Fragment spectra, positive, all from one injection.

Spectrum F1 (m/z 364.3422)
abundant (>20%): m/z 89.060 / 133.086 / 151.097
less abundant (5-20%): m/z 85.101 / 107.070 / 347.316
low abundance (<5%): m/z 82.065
Tentatively 2-[2-(2-tetradecoxyethoxy)ethoxy]ethanol, CCCCCCCCCCCCCCOCCOCCOCCO or a related isomer (C20H42O4, [M+NH4]+). Estimated probability 0.61. It comes off at 11.5 min.
Fragment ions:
- 85.101: C6H13+
- 107.070: C4H11O3+
- 151.097: C6H15O4+
- 347.316: C20H43O4+ (NH3 lost)
Possible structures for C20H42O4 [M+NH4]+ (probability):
- 0.61 2-[2-(2-tetradecoxyethoxy)ethoxy]ethanol, CCCCCCCCCCCCCCOCCOCCOCCO
- 0.39 not listed

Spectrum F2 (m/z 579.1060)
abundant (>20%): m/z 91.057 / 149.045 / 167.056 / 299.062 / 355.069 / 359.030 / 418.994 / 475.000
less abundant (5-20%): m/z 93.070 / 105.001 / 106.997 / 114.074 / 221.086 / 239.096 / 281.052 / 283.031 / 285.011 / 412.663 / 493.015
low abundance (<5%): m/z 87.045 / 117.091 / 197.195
Likely siloxane background ion. Estimated probability 0.95. It comes off at 11.5 min.

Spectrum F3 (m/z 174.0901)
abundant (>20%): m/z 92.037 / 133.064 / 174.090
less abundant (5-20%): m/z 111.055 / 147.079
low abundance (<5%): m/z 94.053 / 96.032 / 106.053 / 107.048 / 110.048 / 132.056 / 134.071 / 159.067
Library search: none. No formula scored well. Neutral losses: HCN to 147.079. Fragments with one fitting formula: 159.067 C8H7N4+, 134.071 C7H8N3+, 132.056 C7H6N3+. It comes off at 11.6 min.

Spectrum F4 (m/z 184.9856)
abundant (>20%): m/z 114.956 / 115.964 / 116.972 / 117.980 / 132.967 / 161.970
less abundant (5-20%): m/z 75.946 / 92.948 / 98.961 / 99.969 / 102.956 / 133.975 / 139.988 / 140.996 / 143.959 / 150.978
Likely inorganic or metal-containing ion. Estimated probability 0.80. It comes off at 11.6 min.

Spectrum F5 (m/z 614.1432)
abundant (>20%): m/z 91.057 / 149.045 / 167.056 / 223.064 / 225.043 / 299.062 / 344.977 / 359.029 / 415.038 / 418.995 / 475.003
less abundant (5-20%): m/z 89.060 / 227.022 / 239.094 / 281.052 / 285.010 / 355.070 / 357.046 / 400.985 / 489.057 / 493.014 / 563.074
Likely siloxane background ion. Estimated probability 0.95. It comes off at 11.6 min.

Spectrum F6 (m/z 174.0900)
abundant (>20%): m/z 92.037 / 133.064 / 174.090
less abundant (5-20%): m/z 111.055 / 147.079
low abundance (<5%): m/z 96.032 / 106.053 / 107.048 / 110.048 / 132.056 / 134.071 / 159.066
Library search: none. No formula scored well. Neutral losses: HCN to 147.079. Fragments with one fitting formula: 159.066 C8H7N4+, 134.071 C7H8N3+, 132.056 C7H6N3+. It comes off at 11.6 min.

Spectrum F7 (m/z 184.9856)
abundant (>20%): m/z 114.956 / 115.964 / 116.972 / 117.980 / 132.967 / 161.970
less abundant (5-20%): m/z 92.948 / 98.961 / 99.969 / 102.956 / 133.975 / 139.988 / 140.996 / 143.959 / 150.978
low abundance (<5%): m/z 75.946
Likely inorganic or metal-containing ion. Estimated probability 0.80. It comes off at 11.7 min.

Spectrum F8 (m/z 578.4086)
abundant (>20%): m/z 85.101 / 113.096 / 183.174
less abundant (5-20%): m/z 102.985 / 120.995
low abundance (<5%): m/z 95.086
Ion C30H60NO7S+, likely [M+NH4]+ of C30H56O7S; structure open. This scan alone may not settle the call. Estimated probability 0.91. It comes off at 11.7 min.
Fragment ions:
- 85.101: C6H13+
- 95.086: C7H11+
- 102.985: C3H3O2S+
- 113.096: C7H13O+
- 120.995: C3H5O3S+
- 183.174: C12H23O+

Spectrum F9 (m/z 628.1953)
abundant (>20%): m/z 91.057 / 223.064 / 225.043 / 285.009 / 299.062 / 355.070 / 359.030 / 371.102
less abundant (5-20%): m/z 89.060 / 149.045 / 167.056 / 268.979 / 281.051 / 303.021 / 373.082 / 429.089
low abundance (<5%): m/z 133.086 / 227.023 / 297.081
Likely siloxane background ion. Estimated probability 0.95. It comes off at 11.7 min.

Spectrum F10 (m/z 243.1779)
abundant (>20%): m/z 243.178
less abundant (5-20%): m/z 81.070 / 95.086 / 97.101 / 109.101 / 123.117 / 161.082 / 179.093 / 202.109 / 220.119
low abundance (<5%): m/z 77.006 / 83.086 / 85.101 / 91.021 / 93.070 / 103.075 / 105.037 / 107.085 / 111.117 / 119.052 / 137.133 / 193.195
Ion C14H27OS+, likely [M+H]+ of C14H26OS; structure open. This scan alone may not settle the call. Estimated probability 0.73. It comes off at 11.7 min.
Fragment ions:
- 77.006: C2H5OS+
- 81.070: C6H9+
- 83.086: C6H11+
- 85.101: C6H13+
- 91.021: C3H7OS+
- 93.070: C7H9+
- 95.086: C7H11+
- 97.101: C7H13+
- 105.037: C4H9OS+
- 107.085: C8H11+
- 109.101: C8H13+
- 111.117: C8H15+
- 119.052: C5H11OS+
- 123.117: C9H15+
- 137.133: C10H17+
- 193.195: C14H25+ (H2OS lost)
- 243.178: C14H27OS+ (precursor)

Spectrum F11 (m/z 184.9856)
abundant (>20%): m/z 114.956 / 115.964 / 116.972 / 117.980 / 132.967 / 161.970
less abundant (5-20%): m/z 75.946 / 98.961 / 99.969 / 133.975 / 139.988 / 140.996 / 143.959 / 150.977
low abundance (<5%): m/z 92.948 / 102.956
Likely inorganic or metal-containing ion. Estimated probability 0.80. It comes off at 11.8 min.

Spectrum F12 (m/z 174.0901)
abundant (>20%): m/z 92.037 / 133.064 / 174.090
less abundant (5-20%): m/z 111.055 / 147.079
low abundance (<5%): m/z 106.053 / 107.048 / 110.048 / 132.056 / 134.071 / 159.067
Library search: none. No formula scored well. Neutral losses: HCN to 147.079. Fragments with one fitting formula: 134.071 C7H8N3+, 132.056 C7H6N3+. It comes off at 11.8 min.

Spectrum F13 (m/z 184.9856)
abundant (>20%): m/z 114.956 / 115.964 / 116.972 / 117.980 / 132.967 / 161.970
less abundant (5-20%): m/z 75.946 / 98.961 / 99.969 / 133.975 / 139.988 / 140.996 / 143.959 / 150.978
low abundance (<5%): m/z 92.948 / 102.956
Likely inorganic or metal-containing ion. Estimated probability 0.80. It comes off at 11.9 min.

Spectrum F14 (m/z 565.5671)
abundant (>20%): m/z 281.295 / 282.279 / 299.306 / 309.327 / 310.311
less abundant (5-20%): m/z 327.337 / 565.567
Likely N-[2-(hexadecanoylamino)ethyl]octadecanamide, CCCCCCCCCCCCCCCCCC(=O)NCCNC(=O)CCCCCCCCCCCCCCC or a close isomer (C36H72N2O2, [M+H]+). Class: Fatty Acyls. Estimated probability 0.73. It comes off at 11.9 min.
Fragment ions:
- 281.295: C18H37N2+
- 282.279: C18H36NO+
- 299.306: C18H39N2O+
- 309.327: C20H41N2+
- 310.311: C20H40NO+
- 327.337: C20H43N2O+
- 565.567: C36H73N2O2+ (precursor)
Possible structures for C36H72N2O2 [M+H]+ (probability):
- 0.73 N-[2-(hexadecanoylamino)ethyl]octadecanamide, CCCCCCCCCCCCCCCCCC(=O)NCCNC(=O)CCCCCCCCCCCCCCC
- 0.27 not listed

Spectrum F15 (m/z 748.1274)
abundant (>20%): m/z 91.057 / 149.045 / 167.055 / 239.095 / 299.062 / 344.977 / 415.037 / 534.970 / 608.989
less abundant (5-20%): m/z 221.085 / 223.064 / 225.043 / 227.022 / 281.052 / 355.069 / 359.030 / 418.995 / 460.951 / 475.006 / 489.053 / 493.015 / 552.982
Likely siloxane background ion. Estimated probability 0.95. It comes off at 11.9 min.

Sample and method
Source given for the study: environmental samples
Instrument: Q Exactive
Study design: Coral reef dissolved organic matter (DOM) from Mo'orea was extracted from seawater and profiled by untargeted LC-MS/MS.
Material: seawater DOM (PPL extract)
Method: Q Exactive LC-MS/MS, PPL extract
Setting: coral reef, Mo'orea
Title: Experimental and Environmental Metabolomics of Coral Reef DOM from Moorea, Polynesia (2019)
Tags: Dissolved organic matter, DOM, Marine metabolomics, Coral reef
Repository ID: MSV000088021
